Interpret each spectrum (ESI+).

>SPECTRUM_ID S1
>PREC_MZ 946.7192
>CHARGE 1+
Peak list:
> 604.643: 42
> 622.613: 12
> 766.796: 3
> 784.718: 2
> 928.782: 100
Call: Composition C52H100NO13+; not identified further. A better scan would help confirm this. Much of the strong signal is not assigned to this ion. Retention time: 1385 s.

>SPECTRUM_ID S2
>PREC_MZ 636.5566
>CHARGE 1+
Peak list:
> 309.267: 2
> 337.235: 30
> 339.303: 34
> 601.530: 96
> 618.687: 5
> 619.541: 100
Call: Tentative composition C39H74NO5+. Much of the strong signal is not assigned to this ion. Retention time: 1355 s.

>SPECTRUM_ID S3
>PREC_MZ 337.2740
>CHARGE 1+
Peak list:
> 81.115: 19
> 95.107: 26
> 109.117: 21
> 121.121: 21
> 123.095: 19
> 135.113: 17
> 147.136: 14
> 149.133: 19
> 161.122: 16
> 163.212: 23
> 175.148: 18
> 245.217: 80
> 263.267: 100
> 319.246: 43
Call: Tentative composition C21H37O3+. Much of the strong signal is not assigned to this ion. Retention time: 1346 s.

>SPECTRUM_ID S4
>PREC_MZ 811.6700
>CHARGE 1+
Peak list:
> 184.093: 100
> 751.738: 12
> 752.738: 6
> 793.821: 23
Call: Tentative composition C47H92N2O6P+. A better scan would help confirm this. Retention time: 1345 s.

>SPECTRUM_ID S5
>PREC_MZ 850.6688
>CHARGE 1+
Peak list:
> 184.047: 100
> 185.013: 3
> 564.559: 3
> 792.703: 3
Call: Tentative composition C50H93NO7P+. A better scan would help confirm this. Much of the strong signal is not assigned to this ion. Retention time: 1371 s.

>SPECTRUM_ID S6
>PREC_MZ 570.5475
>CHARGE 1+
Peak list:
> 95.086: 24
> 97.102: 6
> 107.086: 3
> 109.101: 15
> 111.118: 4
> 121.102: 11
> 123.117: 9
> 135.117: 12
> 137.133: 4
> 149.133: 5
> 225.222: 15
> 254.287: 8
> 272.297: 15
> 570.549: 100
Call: Fragments with one fitting formula: 149.133 C11H17+, 137.133 C10H17+, 135.117 C10H15+, 123.117 C9H15+, 121.102 C9H13+, 111.118 C8H15+, 109.101 C8H13+, 107.086 C8H11+, 97.102 C7H13+, 95.086 C7H11+. Formula: undetermined. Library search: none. Retention time: 1360 s.

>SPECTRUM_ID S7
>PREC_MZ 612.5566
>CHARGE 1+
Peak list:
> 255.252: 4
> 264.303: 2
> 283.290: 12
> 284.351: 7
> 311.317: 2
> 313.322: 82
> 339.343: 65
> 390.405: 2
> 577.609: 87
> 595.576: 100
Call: Composition C37H74NO5+; not identified further. A better scan would help confirm this. Much of the strong signal is not assigned to this ion. Retention time: 1398 s.

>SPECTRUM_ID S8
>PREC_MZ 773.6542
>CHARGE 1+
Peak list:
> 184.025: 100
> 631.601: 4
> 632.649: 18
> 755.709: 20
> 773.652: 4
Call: Tentative composition C44H90N2O6P+. Retention time: 1345 s.

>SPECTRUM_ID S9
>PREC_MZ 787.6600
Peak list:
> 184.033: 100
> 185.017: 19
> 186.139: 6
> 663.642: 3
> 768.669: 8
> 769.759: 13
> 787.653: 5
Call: Tentative composition C45H90N2O6P+. What was isolated is the M+2 isotope of that ion. Retention time: 1341 s.

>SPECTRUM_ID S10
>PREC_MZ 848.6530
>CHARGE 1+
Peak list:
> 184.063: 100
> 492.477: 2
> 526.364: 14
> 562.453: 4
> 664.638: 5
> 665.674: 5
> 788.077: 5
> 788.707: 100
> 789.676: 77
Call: Tentative composition C50H91NO7P+. A better scan would help confirm this. Much of the strong signal is not assigned to this ion. Retention time: 1364 s.

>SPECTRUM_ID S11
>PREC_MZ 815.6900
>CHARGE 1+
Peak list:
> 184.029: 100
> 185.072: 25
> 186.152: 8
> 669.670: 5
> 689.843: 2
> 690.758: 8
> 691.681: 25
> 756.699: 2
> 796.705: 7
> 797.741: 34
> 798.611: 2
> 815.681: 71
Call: Tentative composition C47H94N2O6P+. What was isolated is the M+2 isotope of that ion. Retention time: 1377 s.

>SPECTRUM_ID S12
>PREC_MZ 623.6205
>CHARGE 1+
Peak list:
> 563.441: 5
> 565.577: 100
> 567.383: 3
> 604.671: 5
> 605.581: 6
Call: Likely inorganic or metal-containing ion. A better scan would help confirm this. Retention time: 1369 s.

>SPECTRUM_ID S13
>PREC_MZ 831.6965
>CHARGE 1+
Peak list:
> 125.000: 4 (C2H6O4P+)
> 184.074: 100 (C5H15NO4P+)
> 185.077: 4
Call: Likely formula C47H95N2O7P ([M+H]+, ion C47H96N2O7P+). Retention time: 1349 s.

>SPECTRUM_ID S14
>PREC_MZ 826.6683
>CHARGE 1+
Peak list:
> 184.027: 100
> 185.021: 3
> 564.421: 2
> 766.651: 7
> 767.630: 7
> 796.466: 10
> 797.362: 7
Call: Tentative composition C48H93NO7P+. A better scan would help confirm this. Retention time: 1385 s.

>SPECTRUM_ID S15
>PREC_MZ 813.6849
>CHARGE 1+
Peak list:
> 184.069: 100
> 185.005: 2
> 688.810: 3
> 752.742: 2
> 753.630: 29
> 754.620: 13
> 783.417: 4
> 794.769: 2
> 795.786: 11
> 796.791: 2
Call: Composition C47H94N2O6P+; not identified further. Retention time: 1365 s.

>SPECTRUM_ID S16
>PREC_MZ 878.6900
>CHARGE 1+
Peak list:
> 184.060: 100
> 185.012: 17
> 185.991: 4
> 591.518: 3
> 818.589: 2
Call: Tentative composition C52H95NO7P+. What was isolated is the M+2 isotope of that ion. Retention time: 1382 s.

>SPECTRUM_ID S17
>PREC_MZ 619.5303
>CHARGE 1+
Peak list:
> 95.086: 22 (C7H11+)
> 97.101: 15 (C7H13+)
> 109.101: 19 (C8H13+)
> 111.117: 9 (C8H15+)
> 121.102: 13 (C9H13+)
> 123.117: 13 (C9H15+)
> 135.117: 13 (C10H15+)
> 149.133: 10 (C11H17+)
> 263.238: 9 (C18H31O+)
> 509.473: 10 (C36H61O+)
> 527.484: 60 (C36H63O2+ (loss of C3H8O3))
> 545.495: 61 (C36H65O3+ (loss of C3H6O2))
> 601.521: 44 (C39H69O4+ (loss of H2O))
> 619.531: 100 (C39H71O5+ precursor)
Call: Likely formula C39H70O5 ([M+H]+, ion C39H71O5+). Retention time: 1348 s.

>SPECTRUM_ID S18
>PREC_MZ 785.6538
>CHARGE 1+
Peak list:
> 184.037: 100 (C4H11NO5P+)
> 724.587: 6
> 725.628: 70
> 726.606: 20
> 767.699: 17
Call: Likely formula C45H89N2O6P ([M+H]+, ion C45H90N2O6P+). Retention time: 1350 s.

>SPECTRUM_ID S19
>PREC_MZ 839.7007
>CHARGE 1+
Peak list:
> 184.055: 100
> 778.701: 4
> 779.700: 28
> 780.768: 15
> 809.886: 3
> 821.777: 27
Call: Tentative composition C49H96N2O6P+. A better scan would help confirm this. Much of the strong signal is not assigned to this ion. Retention time: 1398 s.

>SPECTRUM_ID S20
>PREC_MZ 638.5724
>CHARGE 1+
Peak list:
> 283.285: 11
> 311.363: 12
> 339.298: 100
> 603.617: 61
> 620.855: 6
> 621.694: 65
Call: Composition C39H76NO5+; not identified further. A better scan would help confirm this. Much of the strong signal is not assigned to this ion. Retention time: 1400 s.

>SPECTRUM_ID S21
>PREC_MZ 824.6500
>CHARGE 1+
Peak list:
> 184.050: 100
> 510.414: 2
> 641.703: 4
> 763.636: 9 (C47H88O5P+ (loss of CH3NO2))
> 764.656: 60
> 765.624: 35
> 795.460: 2
Call: Tentative composition C48H91NO7P+. A better scan would help confirm this. Retention time: 1356 s.

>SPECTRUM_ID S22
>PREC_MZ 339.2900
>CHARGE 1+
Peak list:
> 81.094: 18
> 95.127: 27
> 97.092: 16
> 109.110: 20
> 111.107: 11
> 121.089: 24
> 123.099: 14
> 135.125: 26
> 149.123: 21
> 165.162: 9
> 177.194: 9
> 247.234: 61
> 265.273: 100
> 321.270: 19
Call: Tentative composition C21H39O3+. A better scan would help confirm this. Much of the strong signal is not assigned to this ion. Retention time: 1351 s.

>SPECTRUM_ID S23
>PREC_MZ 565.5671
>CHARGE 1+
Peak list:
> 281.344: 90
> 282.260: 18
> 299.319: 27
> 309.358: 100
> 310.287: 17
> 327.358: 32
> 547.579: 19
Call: Composition C36H73N2O2+; not identified further. A better scan would help confirm this. Much of the strong signal is not assigned to this ion. Retention time: 1369 s.

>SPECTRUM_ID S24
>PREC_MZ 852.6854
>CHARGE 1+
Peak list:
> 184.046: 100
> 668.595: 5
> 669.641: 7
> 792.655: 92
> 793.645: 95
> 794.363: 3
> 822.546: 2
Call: Tentative composition C50H95NO7P+. A better scan would help confirm this. Retention time: 1396 s.

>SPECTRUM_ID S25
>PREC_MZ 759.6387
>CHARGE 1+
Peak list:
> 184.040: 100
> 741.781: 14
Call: Tentative composition C43H88N2O6P+. Retention time: 1337 s.

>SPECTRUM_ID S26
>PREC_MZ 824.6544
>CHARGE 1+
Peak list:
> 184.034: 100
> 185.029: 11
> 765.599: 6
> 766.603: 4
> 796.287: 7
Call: Tentative composition C48H91NO7P+. A better scan would help confirm this. Much of the strong signal is not assigned to this ion. Retention time: 1376 s.

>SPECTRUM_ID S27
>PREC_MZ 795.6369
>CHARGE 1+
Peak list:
> 146.982: 19 (C2H5NaO4P+)
> 572.579: 3
> 590.590: 3
> 612.571: 100
> 613.575: 36
> 614.582: 2
> 736.565: 35 (C41H80NNaO6P+ (loss of C3H9N))
> 737.568: 13
> 795.639: 2 (C44H89N2NaO6P+ precursor)
Call: Likely formula C44H89N2O6P ([M+Na]+, ion C44H89N2NaO6P+). Likely class: Sphingolipids. Retention time: 1358 s.

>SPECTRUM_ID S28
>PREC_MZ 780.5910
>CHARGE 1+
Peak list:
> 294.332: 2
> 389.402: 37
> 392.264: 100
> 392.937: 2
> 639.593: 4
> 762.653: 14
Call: Tentative composition C45H83NO7P+. Retention time: 1363 s.

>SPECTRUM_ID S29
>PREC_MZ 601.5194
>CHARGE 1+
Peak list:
> 95.086: 22 (C7H11+)
> 97.101: 7 (C7H13+)
> 107.086: 5 (C8H11+)
> 109.101: 16 (C8H13+)
> 121.102: 13 (C9H13+)
> 123.117: 10 (C9H15+)
> 135.117: 11 (C10H15+)
> 137.133: 5 (C10H17+)
> 149.133: 8 (C11H17+)
> 263.238: 14 (C18H31O+)
> 265.254: 8 (C18H33O+)
> 527.484: 9 (C36H63O2+ (loss of C3H6O2))
> 545.495: 14 (C36H65O3+ (loss of C3H4O))
> 601.521: 100 (C39H69O4+ precursor)
Call: Tentative composition C39H69O4+. Retention time: 1347 s.

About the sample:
Species: Homo sapiens
Instrument: LTQ Velos ETD
Material: blood plasma
Method: LC-MS/MS lipidomics, positive mode
Dataset: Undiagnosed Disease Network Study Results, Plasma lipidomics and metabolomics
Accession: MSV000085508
